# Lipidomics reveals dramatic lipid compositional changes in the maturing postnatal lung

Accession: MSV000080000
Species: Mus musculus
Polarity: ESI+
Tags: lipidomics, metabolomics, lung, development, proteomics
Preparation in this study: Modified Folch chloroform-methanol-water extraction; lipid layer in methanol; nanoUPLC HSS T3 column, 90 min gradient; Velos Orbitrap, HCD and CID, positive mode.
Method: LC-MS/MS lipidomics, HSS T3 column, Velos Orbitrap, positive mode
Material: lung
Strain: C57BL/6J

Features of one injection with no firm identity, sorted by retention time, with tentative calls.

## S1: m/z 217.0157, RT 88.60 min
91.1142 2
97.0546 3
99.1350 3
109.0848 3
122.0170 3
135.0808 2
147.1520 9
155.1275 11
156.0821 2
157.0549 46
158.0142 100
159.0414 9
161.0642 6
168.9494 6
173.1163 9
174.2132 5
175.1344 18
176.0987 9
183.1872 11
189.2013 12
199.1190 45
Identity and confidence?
Not annotated.

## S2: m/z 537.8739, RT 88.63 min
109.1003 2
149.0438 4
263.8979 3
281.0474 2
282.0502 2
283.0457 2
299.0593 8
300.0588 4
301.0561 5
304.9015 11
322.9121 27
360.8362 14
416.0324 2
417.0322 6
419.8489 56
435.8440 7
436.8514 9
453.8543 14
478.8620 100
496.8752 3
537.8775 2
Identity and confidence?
Likely inorganic or metal-containing ion.

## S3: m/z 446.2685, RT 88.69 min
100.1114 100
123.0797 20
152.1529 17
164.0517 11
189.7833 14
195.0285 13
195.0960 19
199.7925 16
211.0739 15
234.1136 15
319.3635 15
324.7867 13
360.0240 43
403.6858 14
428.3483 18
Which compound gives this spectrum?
Fragments with one fitting formula: 123.0797 C8H11O+, 100.1114 C6H14N+.

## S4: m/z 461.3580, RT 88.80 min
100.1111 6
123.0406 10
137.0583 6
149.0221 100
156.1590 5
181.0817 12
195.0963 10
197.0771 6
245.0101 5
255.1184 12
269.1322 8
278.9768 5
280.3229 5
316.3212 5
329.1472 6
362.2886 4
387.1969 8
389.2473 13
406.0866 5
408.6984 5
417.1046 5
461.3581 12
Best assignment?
Ion C29H49O4+, likely [M+H]+ of C29H48O4; structure open. Class: Benzene and substituted derivatives.
Peak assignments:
  137.0583: C8H9O2+
  149.0221: C8H5O3+
  461.3581: C29H49O4+ (precursor)
Ranked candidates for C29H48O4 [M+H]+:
  0.20 1-O-decyl 2-O-undecyl benzene-1,2-dicarboxylate, CCCCCCCCCCCOC(=O)c1ccccc1C(=O)OCCCCCCCCCC
  0.07 2-henicosoxycarbonylbenzoic acid, CCCCCCCCCCCCCCCCCCCCCOC(=O)c1ccccc1C(=O)O
  0.73 other

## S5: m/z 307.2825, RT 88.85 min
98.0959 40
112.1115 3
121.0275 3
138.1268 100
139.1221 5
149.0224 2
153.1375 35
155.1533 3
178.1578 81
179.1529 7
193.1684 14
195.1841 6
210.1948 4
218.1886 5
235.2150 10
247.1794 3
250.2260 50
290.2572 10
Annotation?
[M+H]+ of C18H34N4; a weak lead is CCC1CC(=NN=C2CC(C)(C)NC(C)(C)C2)CC(C)(C)N1 or something close to it.
Peak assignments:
  98.0959: C6H12N+
  138.1268: C9H16N+
  139.1221: C8H15N2+
  153.1375: C9H17N2+
  178.1578: C12H20N+
  179.1529: C11H19N2+
  193.1684: C12H21N2+
  195.1841: C12H23N2+
  210.1948: C12H24N3+ loss of C6H11N
  218.1886: C15H24N+ loss of C3H11N3
  235.2150: C15H27N2+ loss of C3H8N2
  250.2260: C15H28N3+ loss of C3H7N
  290.2572: C18H32N3+ loss of NH3
Ranked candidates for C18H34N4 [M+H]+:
  0.22 CC1(C)CC(=NN=C2CC(C)(C)NC(C)(C)C2)CC(C)(C)N1
  0.09 CCC1CC(=NN=C2CC(C)(C)NC(C)(C)C2)CC(C)(C)N1
  0.69 other

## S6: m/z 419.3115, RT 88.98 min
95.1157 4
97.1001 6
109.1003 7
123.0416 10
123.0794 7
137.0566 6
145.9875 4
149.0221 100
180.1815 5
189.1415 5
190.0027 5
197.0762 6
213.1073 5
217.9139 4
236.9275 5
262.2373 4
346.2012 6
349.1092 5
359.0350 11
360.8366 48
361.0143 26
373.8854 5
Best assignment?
[M+H]+ of C26H42O4; a weak lead is Diisononyl phthalate, CC(C)CCCCCCOC(=O)c1ccccc1C(=O)OCCCCCCC(C)C or something close to it.
Peak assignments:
  97.1001: C7H13+
  109.1003: C8H13+
  123.0794: C8H11O+
  149.0221: C8H5O3+
Ranked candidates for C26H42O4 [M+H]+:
  0.24 Diisononyl phthalate, CC(C)CCCCCCOC(=O)c1ccccc1C(=O)OCCCCCCC(C)C
  0.76 other

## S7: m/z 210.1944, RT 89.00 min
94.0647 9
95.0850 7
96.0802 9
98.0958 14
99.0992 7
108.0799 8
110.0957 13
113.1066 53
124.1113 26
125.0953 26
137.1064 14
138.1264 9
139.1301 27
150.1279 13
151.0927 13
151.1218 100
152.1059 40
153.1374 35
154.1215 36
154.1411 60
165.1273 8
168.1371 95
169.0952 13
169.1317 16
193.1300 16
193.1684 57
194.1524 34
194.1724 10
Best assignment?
Ion formula C12H24N3+; adduct and structure open. This scan alone may not settle the call. Much of the strong signal is not assigned to this ion.

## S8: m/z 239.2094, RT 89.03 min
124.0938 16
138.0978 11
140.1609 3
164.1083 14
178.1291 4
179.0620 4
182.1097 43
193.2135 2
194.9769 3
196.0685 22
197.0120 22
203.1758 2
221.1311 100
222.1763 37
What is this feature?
Ion formula C14H27N2O+; adduct and structure open. This scan alone may not settle the call. Much of the strong signal is not assigned to this ion.

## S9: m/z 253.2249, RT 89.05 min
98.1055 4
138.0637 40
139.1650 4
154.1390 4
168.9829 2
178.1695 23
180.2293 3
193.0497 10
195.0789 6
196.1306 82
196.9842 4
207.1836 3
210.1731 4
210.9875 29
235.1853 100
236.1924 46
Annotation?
Ion formula C15H29N2O+; adduct and structure open. This scan alone may not settle the call. Much of the strong signal is not assigned to this ion.

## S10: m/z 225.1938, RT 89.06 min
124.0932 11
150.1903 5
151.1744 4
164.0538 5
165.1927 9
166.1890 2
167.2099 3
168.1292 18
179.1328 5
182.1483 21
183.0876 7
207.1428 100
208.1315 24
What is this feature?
Ion formula C13H25N2O+; adduct and structure open. This scan alone may not settle the call. Much of the strong signal is not assigned to this ion.

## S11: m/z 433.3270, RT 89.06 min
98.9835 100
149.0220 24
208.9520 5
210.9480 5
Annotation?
Best ion formula, uncertain: C27H45O4+. Much of the strong signal is not assigned to this ion.

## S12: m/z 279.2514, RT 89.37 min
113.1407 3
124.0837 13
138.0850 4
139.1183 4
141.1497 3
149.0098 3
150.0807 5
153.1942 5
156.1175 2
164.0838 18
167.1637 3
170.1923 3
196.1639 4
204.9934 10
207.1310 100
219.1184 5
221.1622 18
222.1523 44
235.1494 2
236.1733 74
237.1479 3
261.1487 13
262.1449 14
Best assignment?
Best ion formula, uncertain: C16H31N4+. This scan alone may not settle the call. Much of the strong signal is not assigned to this ion.

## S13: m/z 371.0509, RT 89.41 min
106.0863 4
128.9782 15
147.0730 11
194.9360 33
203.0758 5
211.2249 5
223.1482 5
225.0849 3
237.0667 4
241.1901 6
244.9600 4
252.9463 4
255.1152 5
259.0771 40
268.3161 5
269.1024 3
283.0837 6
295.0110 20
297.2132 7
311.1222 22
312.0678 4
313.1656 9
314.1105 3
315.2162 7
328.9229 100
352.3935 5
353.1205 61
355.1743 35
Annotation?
Likely metal adduct ion. This scan alone may not settle the call.

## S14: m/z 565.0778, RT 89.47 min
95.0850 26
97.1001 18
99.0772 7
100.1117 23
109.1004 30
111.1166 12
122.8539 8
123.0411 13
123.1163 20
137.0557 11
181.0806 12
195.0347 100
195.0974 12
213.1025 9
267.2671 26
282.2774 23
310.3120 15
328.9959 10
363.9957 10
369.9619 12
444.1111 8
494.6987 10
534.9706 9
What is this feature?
Fragments with one fitting formula: 123.1163 C9H15+, 111.1166 C8H15+, 109.1004 C8H13+, 100.1117 C6H14N+, 97.1001 C7H13+, 95.0850 C7H11+.

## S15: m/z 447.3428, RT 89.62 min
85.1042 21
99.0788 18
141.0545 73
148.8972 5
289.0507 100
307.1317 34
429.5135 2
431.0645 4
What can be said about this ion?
Best ion formula, uncertain: C28H47O4+. This scan alone may not settle the call. Much of the strong signal is not assigned to this ion.

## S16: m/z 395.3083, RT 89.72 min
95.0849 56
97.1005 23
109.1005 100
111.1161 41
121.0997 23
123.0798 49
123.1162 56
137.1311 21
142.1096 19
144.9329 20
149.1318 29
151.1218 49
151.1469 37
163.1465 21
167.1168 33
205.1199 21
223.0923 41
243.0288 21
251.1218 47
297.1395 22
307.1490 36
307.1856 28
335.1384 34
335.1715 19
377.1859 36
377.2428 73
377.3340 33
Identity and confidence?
Fragments with one fitting formula: 167.1168 C9H15N2O+, 163.1465 C12H19+, 151.1469 C11H19+, 151.1218 C9H15N2+, 149.1318 C11H17+, 137.1311 C10H17+, 123.1162 C9H15+, 123.0798 C8H11O+, 121.0997 C9H13+, 111.1161 C8H15+, 109.1005 C8H13+, 97.1005 C7H13+, 95.0849 C7H11+.

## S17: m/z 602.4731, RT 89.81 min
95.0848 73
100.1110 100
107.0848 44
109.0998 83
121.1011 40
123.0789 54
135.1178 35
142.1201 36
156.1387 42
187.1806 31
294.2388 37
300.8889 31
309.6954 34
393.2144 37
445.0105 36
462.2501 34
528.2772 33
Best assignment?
Best ion formula, uncertain: C37H64NO5+.
Peak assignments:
  95.0848: C7H11+
  100.1110: C6H14N+
  107.0848: C8H11+
  109.0998: C8H13+
  121.1011: C9H13+
  123.0789: C8H11O+

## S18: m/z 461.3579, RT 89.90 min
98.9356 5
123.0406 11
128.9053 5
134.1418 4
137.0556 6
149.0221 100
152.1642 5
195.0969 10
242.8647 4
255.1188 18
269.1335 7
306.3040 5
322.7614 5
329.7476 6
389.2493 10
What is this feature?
Ion C29H49O4+, likely [M+H]+ of C29H48O4; structure open.
Peak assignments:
  149.0221: C8H5O3+
Ranked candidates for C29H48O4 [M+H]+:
  0.20 1-O-decyl 2-O-undecyl benzene-1,2-dicarboxylate, CCCCCCCCCCCOC(=O)c1ccccc1C(=O)OCCCCCCCCCC
  0.07 2-henicosoxycarbonylbenzoic acid, CCCCCCCCCCCCCCCCCCCCCOC(=O)c1ccccc1C(=O)O
  0.73 other

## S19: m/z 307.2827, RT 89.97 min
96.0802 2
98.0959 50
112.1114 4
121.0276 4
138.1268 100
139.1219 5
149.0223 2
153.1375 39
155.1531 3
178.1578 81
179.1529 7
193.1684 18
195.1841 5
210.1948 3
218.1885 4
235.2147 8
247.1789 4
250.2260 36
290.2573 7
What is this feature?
[M+H]+ of C18H34N4; a weak lead is CCC1CC(=NN=C2CC(C)(C)NC(C)(C)C2)CC(C)(C)N1 or something close to it.
Peak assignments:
  98.0959: C6H12N+
  112.1114: C7H14N+
  138.1268: C9H16N+
  139.1219: C8H15N2+
  153.1375: C9H17N2+
  178.1578: C12H20N+
  179.1529: C11H19N2+
  193.1684: C12H21N2+
  195.1841: C12H23N2+
  218.1885: C15H24N+ loss of C3H11N3
  235.2147: C15H27N2+ loss of C3H8N2
  250.2260: C15H28N3+ loss of C3H7N
  290.2573: C18H32N3+ loss of NH3
Ranked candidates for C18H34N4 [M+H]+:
  0.22 CC1(C)CC(=NN=C2CC(C)(C)NC(C)(C)C2)CC(C)(C)N1
  0.09 CCC1CC(=NN=C2CC(C)(C)NC(C)(C)C2)CC(C)(C)N1
  0.69 other
